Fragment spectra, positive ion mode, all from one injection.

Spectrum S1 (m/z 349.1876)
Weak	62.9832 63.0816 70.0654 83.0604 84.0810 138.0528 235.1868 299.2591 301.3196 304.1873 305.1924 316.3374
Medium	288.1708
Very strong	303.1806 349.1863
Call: Candidate ion formulas, none certain: C17H25N4O4+ (57% of fragment height). Small ions: 70.0654 C4H8N+. tR 124 s.

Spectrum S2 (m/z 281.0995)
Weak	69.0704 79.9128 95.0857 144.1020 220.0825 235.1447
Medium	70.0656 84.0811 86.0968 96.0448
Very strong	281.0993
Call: Ion C10H13N6O4+, likely [M+H]+ of C10H12N6O4; structure open. A better scan would help confirm this. tR 128 s.
Structure candidates for C10H12N6O4 [M+H]+, most likely first: 3-hydroxy-2-(7H-purin-6-ylcarbamoylamino)butanoic acid, CC(O)C(NC(=O)Nc1ncnc2nc[nH]c12)C(=O)O (0.46); other (0.54)
Fragment ions: 281.0993 C10H13N6O4+ precursor; 220.0825 C9H10N5O2+ (loss of CH3NO2); 96.0448 C5H6NO+; 84.0811 C5H10N+; 70.0656 C4H8N+; 69.0704 C5H9+

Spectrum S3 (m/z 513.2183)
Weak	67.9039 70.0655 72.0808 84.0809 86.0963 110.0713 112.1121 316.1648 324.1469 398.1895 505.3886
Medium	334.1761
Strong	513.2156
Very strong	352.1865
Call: Small ions: 112.1121 C7H14N+, 110.0713 C5H8N3+, 86.0963 C5H12N+, 84.0809 C5H10N+, 70.0655 C4H8N+. tR 132 s.

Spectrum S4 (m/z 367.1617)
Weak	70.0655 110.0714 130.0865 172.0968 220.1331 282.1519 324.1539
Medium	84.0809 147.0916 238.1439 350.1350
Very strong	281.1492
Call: Ion formula probably C16H23N4O6+. A better scan would help confirm this. tR 135 s.
Fragment ions: 350.1350 C16H20N3O6+ (loss of NH3); 324.1539 C15H22N3O5+ (loss of HNCO); 281.1492 C14H21N2O4+ (loss of C2H2N2O2); 238.1439 C13H20NO3+; 220.1331 C13H18NO2+; 147.0916 C9H11N2+; 130.0865 C6H12NO2+; 84.0809 C5H10N+

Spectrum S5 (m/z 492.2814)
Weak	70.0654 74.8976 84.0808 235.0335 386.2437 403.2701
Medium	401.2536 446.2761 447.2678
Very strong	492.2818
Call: Ion C24H38N5O6+, likely [M+H]+ of C24H37N5O6; structure open. tR 136 s.
Structure candidates for C24H37N5O6 [M+H]+, most likely first: O=COCN1CCCN2CCN(CC(=O)O)CCCN(CC1)CC(Cc1ccc([N+](=O)[O-])cc1)C2 (0.35); other (0.65)
Fragment ions: 492.2818 C24H38N5O6+ precursor; 446.2761 C23H36N5O4+ (loss of CH2O2); 403.2701 C22H35N4O3+ (loss of C2H3NO3); 401.2536 C22H33N4O3+ (loss of C2H5NO3); 386.2437 C22H32N3O3+; 84.0808 C5H10N+; 70.0654 C4H8N+

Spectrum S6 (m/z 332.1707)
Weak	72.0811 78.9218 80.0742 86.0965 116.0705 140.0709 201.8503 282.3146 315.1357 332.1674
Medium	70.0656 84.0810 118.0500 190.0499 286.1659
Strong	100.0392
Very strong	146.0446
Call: Ion C15H26NO7+, likely [M+H]+ of C15H25NO7; structure open. Likely class: Carboxylic acids and derivatives. tR 137 s.
Fragment ions: 332.1674 C15H26NO7+ precursor; 286.1659 C14H24NO5+ (loss of CH2O2); 146.0446 C5H8NO4+; 140.0709 C7H10NO2+; 118.0500 C4H8NO3+; 116.0705 C5H10NO2+; 100.0392 C4H6NO2+; 86.0965 C5H12N+; 84.0810 C5H10N+; 72.0811 C4H10N+; 70.0656 C4H8N+

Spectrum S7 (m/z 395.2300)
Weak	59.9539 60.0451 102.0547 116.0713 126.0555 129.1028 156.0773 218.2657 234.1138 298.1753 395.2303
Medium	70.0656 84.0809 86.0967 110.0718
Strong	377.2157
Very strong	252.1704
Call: Small ions: 129.1028 C6H13N2O+, 126.0555 C6H8NO2+, 116.0713 C5H10NO2+, 86.0967 C5H12N+, 84.0809 C5H10N+, 70.0656 C4H8N+. tR 138 s.

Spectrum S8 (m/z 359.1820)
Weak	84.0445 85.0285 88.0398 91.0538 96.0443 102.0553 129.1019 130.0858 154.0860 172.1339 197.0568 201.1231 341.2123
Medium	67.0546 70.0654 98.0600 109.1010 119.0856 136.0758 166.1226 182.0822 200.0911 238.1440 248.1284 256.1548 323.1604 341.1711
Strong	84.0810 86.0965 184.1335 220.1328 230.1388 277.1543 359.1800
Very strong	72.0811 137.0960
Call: Ion formula probably C16H27N2O7+. tR 140 s.
Fragment ions: 359.1800 C16H27N2O7+ precursor; 341.1711 C16H25N2O6+ (loss of H2O); 323.1604 C16H23N2O5+ (loss of 2 H2O); 277.1543 C15H21N2O3+ (loss of CH6O4); 256.1548 C13H22NO4+; 248.1284 C14H18NO3+; 238.1440 C13H20NO3+; 230.1388 C11H20NO4+; 220.1328 C13H18NO2+; 201.1231 C9H17N2O3+; 200.0911 C9H14NO4+; 184.1335 C10H18NO2+; 172.1339 C9H18NO2+; 166.1226 C10H16NO+; 154.0860 C8H12NO2+; 137.0960 C9H13O+; 136.0758 C8H10NO+; 130.0858 C6H12NO2+; 129.1019 C6H13N2O+; 119.0856 C9H11+; 109.1010 C8H13+; 102.0553 C4H8NO2+; 98.0600 C5H8NO+; 96.0443 C5H6NO+; 91.0538 C7H7+; 88.0398 C3H6NO2+; 86.0965 C5H12N+; 85.0285 C4H5O2+; 84.0810 C5H10N+; 84.0445 C4H6NO+; 72.0811 C4H10N+; 70.0654 C4H8N+; 67.0546 C5H7+

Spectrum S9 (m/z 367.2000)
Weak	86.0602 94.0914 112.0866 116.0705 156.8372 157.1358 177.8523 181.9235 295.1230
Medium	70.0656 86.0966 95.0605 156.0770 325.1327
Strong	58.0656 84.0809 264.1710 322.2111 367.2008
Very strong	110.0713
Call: Small ions: 116.0705 C5H10NO2+, 112.0866 C5H10N3+, 110.0713 C5H8N3+, 95.0605 C5H7N2+, 86.0966 C5H12N+, 86.0602 C4H8NO+, 84.0809 C5H10N+, 70.0656 C4H8N+, 58.0656 C3H8N+. tR 141 s.

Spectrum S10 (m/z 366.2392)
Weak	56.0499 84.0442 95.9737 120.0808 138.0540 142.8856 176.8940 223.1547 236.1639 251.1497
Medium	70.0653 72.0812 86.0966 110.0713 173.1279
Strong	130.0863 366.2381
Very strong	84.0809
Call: Candidate ion formulas, none certain: C19H32N3O4+ (75% of fragment height). Small ions: 130.0863 C6H12NO2+, 120.0808 C8H10N+, 110.0713 C5H8N3+, 86.0966 C5H12N+, 84.0809 C5H10N+, 84.0442 C4H6NO+, 72.0812 C4H10N+, 70.0653 C4H8N+, 56.0499 C3H6N+. tR 148 s.

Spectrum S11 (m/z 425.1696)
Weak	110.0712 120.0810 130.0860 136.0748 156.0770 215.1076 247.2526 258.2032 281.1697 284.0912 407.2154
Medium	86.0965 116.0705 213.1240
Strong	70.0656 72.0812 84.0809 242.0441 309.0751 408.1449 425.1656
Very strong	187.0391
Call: Ion C23H25N2O6+, likely [M+H]+ of C23H24N2O6; structure open. tR 152 s.
Fragment ions: 408.1449 C23H22NO6+ (loss of NH3); 309.0751 C18H13O5+; 284.0912 C16H14NO4+; 242.0441 C13H8NO4+; 215.1076 C14H15O2+; 213.1240 C10H17N2O3+; 187.0391 C11H7O3+; 136.0748 C8H10NO+; 130.0860 C6H12NO2+; 120.0810 C8H10N+; 116.0705 C5H10NO2+; 86.0965 C5H12N+; 84.0809 C5H10N+; 72.0812 C4H10N+; 70.0656 C4H8N+

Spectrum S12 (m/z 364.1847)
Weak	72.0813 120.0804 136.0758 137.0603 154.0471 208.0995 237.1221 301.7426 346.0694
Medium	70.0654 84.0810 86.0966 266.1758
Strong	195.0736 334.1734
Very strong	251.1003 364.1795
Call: Precursor loses CH2O to 334.1734. Small ions: 137.0603 C8H9O2+, 136.0758 C8H10NO+, 120.0804 C8H10N+, 86.0966 C5H12N+, 84.0810 C5H10N+, 70.0654 C4H8N+. tR 153 s.

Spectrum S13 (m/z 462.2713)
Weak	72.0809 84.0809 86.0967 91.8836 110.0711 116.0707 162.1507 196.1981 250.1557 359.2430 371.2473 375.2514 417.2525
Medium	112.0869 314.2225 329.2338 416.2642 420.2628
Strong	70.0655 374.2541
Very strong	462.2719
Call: Ion formula probably C23H36N5O5+. A better scan would help confirm this. tR 154 s.
Fragment ions: 462.2719 C23H36N5O5+ precursor; 416.2642 C22H34N5O3+ (loss of CH2O2); 374.2541 C20H32N5O2+ (loss of C3H4O3); 359.2430 C20H31N4O2+; 314.2225 C19H28N3O+; 250.1557 C13H20N3O2+; 116.0707 C5H10NO2+; 112.0869 C5H10N3+; 110.0711 C5H8N3+; 86.0967 C5H12N+; 84.0809 C5H10N+; 72.0809 C4H10N+; 70.0655 C4H8N+

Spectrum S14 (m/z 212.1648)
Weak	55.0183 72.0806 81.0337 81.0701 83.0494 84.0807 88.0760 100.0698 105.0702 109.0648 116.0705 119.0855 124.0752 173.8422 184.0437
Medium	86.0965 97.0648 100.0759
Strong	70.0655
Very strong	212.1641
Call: Ion formula probably C12H22NO2+. tR 154 s.
Fragment ions: 212.1641 C12H22NO2+ precursor; 124.0752 C7H10NO+ (loss of C5H12O); 119.0855 C9H11+ (loss of C3H11NO2); 116.0705 C5H10NO2+ (loss of C7H12); 109.0648 C7H9O+; 105.0702 C8H9+; 100.0759 C5H10NO+; 97.0648 C6H9O+; 88.0760 C4H10NO+; 86.0965 C5H12N+; 84.0807 C5H10N+; 83.0494 C5H7O+; 81.0701 C6H9+; 81.0337 C5H5O+; 72.0806 C4H10N+; 70.0655 C4H8N+; 55.0183 C3H3O+

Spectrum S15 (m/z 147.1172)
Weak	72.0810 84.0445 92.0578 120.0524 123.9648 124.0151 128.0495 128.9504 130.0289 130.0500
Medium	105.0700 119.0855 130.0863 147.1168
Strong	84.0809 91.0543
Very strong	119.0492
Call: Precursor loses C2H4 to 119.0855, C3H6 to 105.0700, C4H8 to 91.0543. Small ions: 119.0855 C9H11+, 105.0700 C8H9+, 91.0543 C7H7+. tR 158 s.

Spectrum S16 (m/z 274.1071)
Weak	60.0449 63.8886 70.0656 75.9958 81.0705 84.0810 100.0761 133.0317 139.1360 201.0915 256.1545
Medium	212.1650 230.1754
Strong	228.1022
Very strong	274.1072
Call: Ion C15H16NO4+, likely [M+H]+ of C15H15NO4; structure open. tR 158 s.
Structure candidates for C15H15NO4 [M+H]+, most likely first: 2-[(1,4-dioxonaphthalen-2-yl)amino]-3-methylbutanoic acid, CC(C)C(NC1=CC(=O)c2ccccc2C1=O)C(=O)O (0.08); Cc1cc(O)cc(=O)n1C(Cc1ccccc1)C(=O)O (0.04); other (0.88)
Fragment ions: 274.1072 C15H16NO4+ precursor; 228.1022 C14H14NO2+ (loss of CH2O2); 201.0915 C13H13O2+ (loss of C2H3NO2); 84.0810 C5H10N+; 70.0656 C4H8N+

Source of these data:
Organism or sample type: Mus musculus
MS platform: Q Exactive
Preparation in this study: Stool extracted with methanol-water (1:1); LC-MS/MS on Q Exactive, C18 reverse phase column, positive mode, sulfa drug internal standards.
Sample metadata: method: C18 reverse phase, positive mode, Q Exactive; treatment: MV; sleep: sleep deprivation; extract: methanol-water (1:1); material: stool; latitude and longitude as deposited: 42.06 N, 87.67 W; time: pre sleep deprivation; strain: C57BL/6N
Study: ONR Primary - Stool
Keywords: sleep, GNPS, ONR, Stool, Metabolomics
